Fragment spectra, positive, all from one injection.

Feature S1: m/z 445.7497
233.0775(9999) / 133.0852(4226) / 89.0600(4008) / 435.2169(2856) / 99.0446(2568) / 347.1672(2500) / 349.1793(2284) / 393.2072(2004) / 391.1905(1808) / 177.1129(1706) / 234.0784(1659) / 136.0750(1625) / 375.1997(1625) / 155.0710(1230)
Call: By mass alone: 89.0600 C4H9O2+. Elutes at 3.9 min.

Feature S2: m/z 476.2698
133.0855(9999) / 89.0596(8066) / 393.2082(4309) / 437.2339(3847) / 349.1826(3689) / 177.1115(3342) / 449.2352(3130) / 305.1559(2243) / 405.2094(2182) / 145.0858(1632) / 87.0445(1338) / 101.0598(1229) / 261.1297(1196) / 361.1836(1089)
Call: By mass alone: 89.0596 C4H9O2+, 87.0445 C4H7O2+. Elutes at 3.9 min.

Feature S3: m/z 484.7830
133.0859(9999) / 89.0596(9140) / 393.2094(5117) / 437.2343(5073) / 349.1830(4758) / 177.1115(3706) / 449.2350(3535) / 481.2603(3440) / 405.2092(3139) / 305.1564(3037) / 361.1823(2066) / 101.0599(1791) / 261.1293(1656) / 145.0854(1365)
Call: By mass alone: 89.0596 C4H9O2+. Elutes at 3.9 min.

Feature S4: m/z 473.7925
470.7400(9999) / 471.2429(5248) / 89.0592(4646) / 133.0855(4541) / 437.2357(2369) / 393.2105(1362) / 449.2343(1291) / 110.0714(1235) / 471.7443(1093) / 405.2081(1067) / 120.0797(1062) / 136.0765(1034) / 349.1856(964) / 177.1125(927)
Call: By mass alone: 89.0592 C4H9O2+. Elutes at 3.9 min.

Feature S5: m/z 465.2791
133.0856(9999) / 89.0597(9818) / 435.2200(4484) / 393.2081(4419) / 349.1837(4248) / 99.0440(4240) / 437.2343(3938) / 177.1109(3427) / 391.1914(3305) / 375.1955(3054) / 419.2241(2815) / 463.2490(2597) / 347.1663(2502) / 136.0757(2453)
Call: By mass alone: 89.0597 C4H9O2+. Elutes at 3.9 min.

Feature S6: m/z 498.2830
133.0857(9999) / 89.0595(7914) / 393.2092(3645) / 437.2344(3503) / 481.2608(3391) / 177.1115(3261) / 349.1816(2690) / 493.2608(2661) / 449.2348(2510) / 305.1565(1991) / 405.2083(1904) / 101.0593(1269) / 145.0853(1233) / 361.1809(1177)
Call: By mass alone: 89.0595 C4H9O2+. Candidate ion formulas, none certain: C29H40NO6+ 0.10. Elutes at 3.9 min.

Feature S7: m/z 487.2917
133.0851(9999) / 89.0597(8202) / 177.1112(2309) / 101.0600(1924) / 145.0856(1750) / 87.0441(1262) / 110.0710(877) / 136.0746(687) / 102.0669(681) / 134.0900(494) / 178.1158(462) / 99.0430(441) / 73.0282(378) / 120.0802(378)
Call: By mass alone: 89.0597 C4H9O2+, 87.0441 C4H7O2+. Candidate ion formulas, none certain: C25H43O9+ 0.49. Elutes at 3.9 min.

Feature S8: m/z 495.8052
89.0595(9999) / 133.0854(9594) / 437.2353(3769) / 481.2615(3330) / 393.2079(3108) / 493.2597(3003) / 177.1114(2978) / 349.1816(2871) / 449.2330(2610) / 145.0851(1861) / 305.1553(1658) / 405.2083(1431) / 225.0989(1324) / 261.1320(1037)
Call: By mass alone: 89.0595 C4H9O2+. Elutes at 3.9 min.

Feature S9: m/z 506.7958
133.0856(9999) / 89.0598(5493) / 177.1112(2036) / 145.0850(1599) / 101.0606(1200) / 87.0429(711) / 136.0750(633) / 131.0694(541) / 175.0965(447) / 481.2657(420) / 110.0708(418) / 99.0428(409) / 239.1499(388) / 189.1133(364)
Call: By mass alone: 89.0598 C4H9O2+, 87.0429 C4H7O2+. Elutes at 4.0 min.

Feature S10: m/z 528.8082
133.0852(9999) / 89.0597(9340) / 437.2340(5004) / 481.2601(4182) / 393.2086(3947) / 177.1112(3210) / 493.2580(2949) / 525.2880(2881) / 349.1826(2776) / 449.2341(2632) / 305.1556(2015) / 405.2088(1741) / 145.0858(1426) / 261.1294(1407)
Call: By mass alone: 89.0597 C4H9O2+. Elutes at 4.0 min.

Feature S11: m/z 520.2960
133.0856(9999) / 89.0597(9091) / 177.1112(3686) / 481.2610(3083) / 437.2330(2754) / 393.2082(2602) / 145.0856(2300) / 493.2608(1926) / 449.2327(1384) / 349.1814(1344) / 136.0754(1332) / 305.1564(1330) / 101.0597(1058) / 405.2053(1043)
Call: By mass alone: 89.0597 C4H9O2+. Elutes at 4.0 min.

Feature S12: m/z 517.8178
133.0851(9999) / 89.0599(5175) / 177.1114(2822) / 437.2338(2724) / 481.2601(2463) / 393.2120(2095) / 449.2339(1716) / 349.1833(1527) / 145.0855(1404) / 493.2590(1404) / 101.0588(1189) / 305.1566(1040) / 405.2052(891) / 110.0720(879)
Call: By mass alone: 89.0599 C4H9O2+. Elutes at 4.0 min.

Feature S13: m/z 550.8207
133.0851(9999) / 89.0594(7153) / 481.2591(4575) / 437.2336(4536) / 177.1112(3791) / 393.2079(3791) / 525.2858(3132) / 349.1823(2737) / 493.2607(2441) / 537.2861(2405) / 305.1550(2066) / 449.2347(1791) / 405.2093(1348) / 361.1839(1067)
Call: By mass alone: 89.0594 C4H9O2+. Elutes at 4.0 min.

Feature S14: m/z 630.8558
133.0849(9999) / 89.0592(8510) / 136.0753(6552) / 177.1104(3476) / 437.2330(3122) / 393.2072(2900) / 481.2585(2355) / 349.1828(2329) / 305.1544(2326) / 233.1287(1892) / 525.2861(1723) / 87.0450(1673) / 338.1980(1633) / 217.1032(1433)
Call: By mass alone: 89.0592 C4H9O2+, 87.0450 C4H7O2+. Elutes at 4.1 min.

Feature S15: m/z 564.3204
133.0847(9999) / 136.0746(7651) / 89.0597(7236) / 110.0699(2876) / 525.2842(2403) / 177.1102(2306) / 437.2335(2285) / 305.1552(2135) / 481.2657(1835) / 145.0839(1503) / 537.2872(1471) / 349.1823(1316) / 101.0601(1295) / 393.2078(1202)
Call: By mass alone: 89.0597 C4H9O2+. Elutes at 4.1 min.

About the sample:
Species: Homo sapiens
Acquired on: maXis
This injection: time: time point 9; extract: methanol; material: saliva
Data set: SEED - Saliva Metabolomics
Keywords: SEED, Saliva
